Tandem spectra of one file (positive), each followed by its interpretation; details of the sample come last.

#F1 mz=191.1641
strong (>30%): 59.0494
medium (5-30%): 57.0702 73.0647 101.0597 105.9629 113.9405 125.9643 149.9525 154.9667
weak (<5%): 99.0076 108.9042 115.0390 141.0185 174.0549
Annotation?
Likely formula C10H22O3 ([M+H]+, ion C10H23O3+). Likely class: Organooxygen compounds. Confidence 0.81. RT = 2.8 min.
Possible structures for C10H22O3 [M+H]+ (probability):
  1-(1-butoxypropan-2-yloxy)propan-2-ol, CCCCOCC(C)OCC(C)O, p=0.18
  2-(2-butoxypropoxy)propan-1-ol, CCCCOC(C)COC(C)CO, p=0.05
  other, p=0.77
Fragment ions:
  57.0702: C4H9+
  59.0494: C3H7O+
  73.0647: C4H9O+
  101.0597: C5H9O2+ (C5H14O lost)

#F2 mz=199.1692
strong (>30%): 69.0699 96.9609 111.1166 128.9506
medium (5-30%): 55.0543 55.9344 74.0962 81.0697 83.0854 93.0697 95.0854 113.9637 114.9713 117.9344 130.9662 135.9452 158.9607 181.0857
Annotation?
Likely formula C12H22O2 ([M+H]+, ion C12H23O2+). Much of the strong signal is not assigned to this ion. RT = 2.8 min

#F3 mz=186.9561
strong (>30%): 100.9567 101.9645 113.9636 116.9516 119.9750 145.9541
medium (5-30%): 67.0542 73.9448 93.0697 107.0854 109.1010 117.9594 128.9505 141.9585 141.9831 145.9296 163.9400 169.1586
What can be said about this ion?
Likely inorganic or metal-containing ion. Confidence 0.80. RT = 2.8 min

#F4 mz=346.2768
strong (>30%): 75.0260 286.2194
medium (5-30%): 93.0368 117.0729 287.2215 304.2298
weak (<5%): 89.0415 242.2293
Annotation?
Losses from the precursor: C3H6 to 304.2298. Ranked ion formulas (unconfirmed): C19H40NO2S+, score 0.25. RT = 2.8 min

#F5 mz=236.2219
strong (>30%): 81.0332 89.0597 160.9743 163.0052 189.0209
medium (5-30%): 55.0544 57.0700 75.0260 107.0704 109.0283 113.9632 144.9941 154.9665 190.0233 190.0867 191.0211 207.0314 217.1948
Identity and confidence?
Best ion formula, uncertain: C12H30NO3+. RT = 2.8 min

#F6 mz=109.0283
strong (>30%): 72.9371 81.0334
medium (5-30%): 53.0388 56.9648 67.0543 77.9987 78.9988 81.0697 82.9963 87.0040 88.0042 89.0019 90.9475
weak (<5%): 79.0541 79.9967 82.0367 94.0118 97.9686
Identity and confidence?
The ion is C6H5O2+. Possibly formed in the source. RT = 2.9 min

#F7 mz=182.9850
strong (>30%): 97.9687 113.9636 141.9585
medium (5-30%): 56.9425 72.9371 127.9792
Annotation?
Likely inorganic or metal-containing ion. Confidence 0.80. RT = 2.9 min

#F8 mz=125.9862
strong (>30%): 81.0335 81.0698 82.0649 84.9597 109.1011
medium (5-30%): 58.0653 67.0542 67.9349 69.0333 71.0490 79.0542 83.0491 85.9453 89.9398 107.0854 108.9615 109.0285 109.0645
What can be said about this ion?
No annotation. RT = 2.9 min

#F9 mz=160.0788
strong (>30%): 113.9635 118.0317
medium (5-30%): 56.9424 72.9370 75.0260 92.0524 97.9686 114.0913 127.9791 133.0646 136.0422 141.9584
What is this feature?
Losses from the precursor: C3H6 to 118.0317. Fragments with one fitting formula: 114.0913 C6H12NO+. RT = 2.9 min

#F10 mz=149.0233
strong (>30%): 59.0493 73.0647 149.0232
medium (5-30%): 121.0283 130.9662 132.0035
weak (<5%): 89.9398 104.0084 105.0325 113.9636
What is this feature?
Best ion formula, uncertain: C8H5O3+. This spectrum alone may not be enough to confirm it. Much of the strong signal is not assigned to this ion. RT = 2.9 min

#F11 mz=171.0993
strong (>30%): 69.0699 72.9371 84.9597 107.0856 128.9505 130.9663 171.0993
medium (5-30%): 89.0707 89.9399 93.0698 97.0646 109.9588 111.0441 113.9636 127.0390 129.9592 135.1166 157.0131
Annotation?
The ion is C7H16NaO3+. This ion alone may not settle the call. Much of the strong signal is not assigned to this ion. RT = 2.9 min

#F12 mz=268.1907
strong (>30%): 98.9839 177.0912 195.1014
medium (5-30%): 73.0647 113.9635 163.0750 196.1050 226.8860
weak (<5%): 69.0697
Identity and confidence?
The ion is C15H26NO3+. Much of the strong signal is not assigned to this ion. RT = 2.9 min

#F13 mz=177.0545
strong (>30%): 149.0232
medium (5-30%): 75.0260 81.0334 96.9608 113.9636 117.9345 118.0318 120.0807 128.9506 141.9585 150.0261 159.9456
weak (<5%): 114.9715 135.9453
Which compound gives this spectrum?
Tentatively Monoethyl phthalate, CCOC(=O)c1ccccc1C(=O)O (C10H10O4, [M+H-H2O]+). Confidence 0.51. RT = 2.9 min.
Possible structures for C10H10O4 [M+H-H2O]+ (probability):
  Monoethyl phthalate, CCOC(=O)c1ccccc1C(=O)O, p=0.51
  other, p=0.49
Fragment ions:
  81.0334: C5H5O+ (C5H4O2 lost)
  149.0232: C8H5O3+ (C2H4 lost)

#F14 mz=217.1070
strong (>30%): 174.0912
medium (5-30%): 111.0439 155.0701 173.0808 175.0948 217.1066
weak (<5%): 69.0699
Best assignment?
The ion is C10H17O5+. A better scan would help confirm this. Much of the strong signal is not assigned to this ion. RT = 2.9 min

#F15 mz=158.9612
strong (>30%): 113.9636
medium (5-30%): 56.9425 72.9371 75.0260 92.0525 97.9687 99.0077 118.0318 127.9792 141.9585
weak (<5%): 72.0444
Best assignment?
Likely inorganic or metal-containing ion. Confidence 0.80. RT = 2.9 min

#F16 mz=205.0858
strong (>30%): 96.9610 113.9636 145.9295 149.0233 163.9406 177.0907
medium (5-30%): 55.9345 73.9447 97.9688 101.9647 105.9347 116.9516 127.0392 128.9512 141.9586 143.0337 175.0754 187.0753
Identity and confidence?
Best ion formula, uncertain: C12H13O3+. Much of the strong signal is not assigned to this ion. RT = 2.9 min

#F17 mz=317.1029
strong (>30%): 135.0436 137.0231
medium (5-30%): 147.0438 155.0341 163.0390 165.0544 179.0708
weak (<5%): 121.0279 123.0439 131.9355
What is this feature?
Likely formula C17H16O6 ([M+H]+, ion C17H17O6+). Confidence 0.88. RT = 2.9 min.
Fragment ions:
  121.0279: C7H5O2+
  123.0439: C7H7O2+
  135.0436: C8H7O2+
  137.0231: C7H5O3+
  147.0438: C9H7O2+
  155.0341: C7H7O4+
  163.0390: C9H7O3+
  165.0544: C9H9O3+
  179.0708: C10H11O3+

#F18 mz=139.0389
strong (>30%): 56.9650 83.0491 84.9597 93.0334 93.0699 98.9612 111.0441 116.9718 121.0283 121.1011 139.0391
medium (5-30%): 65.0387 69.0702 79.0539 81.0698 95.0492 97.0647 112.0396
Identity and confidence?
The ion is C7H7O3+. RT = 2.9 min

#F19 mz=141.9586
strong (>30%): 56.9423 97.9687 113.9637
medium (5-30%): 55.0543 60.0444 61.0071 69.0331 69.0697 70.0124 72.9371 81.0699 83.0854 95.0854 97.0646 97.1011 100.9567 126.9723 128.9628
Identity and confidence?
Probably not a sample metabolite as such: iron adduct ion, FeC3H4NO2+. Confidence 0.97. RT = 3.0 min

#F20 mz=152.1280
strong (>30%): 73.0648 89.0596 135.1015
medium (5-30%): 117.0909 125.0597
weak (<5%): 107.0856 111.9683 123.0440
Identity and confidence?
Tentatively 2-(2-Ethoxyethoxy)ethanol, CCOCCOCCO (C6H14O3, [M+NH4]+). Likely class: Organooxygen compounds. Confidence 0.54. RT = 3.0 min.
Possible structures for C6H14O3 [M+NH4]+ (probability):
  2-(2-Ethoxyethoxy)ethanol, CCOCCOCCO, p=0.54
  other, p=0.46
Fragment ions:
  73.0648: C4H9O+ (C2H9NO2 lost)
  89.0596: C4H9O2+ (C2H9NO lost)
  117.0909: C6H13O2+ (H2O + NH3 lost)
  135.1015: C6H15O3+ (NH3 lost)

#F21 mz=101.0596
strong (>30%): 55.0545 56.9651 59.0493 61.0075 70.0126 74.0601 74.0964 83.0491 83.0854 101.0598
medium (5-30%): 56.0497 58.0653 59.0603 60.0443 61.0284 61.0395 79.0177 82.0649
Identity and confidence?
Likely formula C5H8O2 ([M+H]+, ion C5H9O2+). RT = 3.0 min

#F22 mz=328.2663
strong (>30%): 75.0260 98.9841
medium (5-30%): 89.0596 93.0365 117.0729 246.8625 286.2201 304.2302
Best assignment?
Losses from the precursor: C3H6 to 286.2201. Fragments with one fitting formula: 89.0596 C4H9O2+. RT = 3.0 min

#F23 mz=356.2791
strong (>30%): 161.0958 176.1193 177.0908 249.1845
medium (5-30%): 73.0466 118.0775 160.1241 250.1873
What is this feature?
Tentatively 1,4-bis(2-tert-butylperoxypropan-2-yl)benzene, CC(C)(C)OOC(C)(C)c1ccc(C(C)(C)OOC(C)(C)C)cc1 (C20H34O4, [M+NH4]+). Confidence 0.57. RT = 3.0 min.
Possible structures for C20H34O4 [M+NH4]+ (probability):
  1,4-bis(2-tert-butylperoxypropan-2-yl)benzene, CC(C)(C)OOC(C)(C)c1ccc(C(C)(C)OOC(C)(C)C)cc1, p=0.57
  other, p=0.43
Fragment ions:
  118.0775: C9H10+•
  161.0958: C11H13O+
  176.1193: C12H16O+•
  177.0908: C11H13O2+

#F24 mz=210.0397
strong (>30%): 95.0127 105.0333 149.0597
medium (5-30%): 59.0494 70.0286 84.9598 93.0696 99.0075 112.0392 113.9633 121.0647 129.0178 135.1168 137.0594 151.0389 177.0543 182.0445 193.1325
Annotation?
Best ion formula, uncertain: C9H8NO5+. RT = 3.0 min

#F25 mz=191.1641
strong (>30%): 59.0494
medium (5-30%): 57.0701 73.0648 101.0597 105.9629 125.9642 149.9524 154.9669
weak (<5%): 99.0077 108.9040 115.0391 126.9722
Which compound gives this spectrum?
Likely formula C10H22O3 ([M+H]+, ion C10H23O3+). Likely class: Organooxygen compounds. Confidence 0.81. RT = 3.0 min.
Possible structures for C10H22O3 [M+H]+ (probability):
  1-(1-butoxypropan-2-yloxy)propan-2-ol, CCCCOCC(C)OCC(C)O, p=0.18
  2-(2-butoxypropoxy)propan-1-ol, CCCCOC(C)COC(C)CO, p=0.05
  other, p=0.77
Fragment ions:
  57.0701: C4H9+
  59.0494: C3H7O+
  73.0648: C4H9O+
  101.0597: C5H9O2+ (C5H14O lost)

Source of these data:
Organisms in the study include: Aspergillaceae sp., Meruliaceae sp.
MS platform: Q Exactive Plus
Material: unwetted wood shavings
Extract: 50/50 methanol/water
Dataset: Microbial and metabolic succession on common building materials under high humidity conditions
